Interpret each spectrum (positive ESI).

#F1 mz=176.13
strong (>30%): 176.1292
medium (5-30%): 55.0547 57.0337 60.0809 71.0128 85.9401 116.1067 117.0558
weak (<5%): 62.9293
By mass alone: 60.0809 C3H10N+, 57.0337 C3H5O+, 55.0547 C4H7+. No formula scored well. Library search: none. Retention 11.4 min.

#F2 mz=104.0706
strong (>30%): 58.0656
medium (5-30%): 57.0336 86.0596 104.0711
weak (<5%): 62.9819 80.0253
By mass alone: 86.0596 C4H8NO+, 58.0656 C3H8N+, 57.0336 C3H5O+. No formula scored well. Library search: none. Retention 11.4 min.

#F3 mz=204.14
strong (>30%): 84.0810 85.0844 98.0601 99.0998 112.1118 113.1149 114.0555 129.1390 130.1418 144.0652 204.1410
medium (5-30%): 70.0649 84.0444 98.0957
By mass alone: 129.1390 C7H17N2+, 112.1118 C7H14N+, 98.0601 C5H8NO+, 84.0810 C5H10N+, 84.0444 C4H6NO+, 70.0649 C4H8N+. Possible markers: 84.0810 (lysine or pipecolate immonium), 84.0444 (glutamate or glutamine fragment), 70.0649 (proline immonium). No formula scored well. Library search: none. Retention 11.5 min.

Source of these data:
Organism or sample type: Homo sapiens
MS platform: Q Exactive
Study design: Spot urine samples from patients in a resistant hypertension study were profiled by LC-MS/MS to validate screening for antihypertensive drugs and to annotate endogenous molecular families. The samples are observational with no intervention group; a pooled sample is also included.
This injection: material: urine; smoking: NonSmoker; clinical group: resistant hypertension patients; extract: chloroform/methanol/water (1:3:1); method: pHILIC, Q Exactive, positive mode MS/MS
Title: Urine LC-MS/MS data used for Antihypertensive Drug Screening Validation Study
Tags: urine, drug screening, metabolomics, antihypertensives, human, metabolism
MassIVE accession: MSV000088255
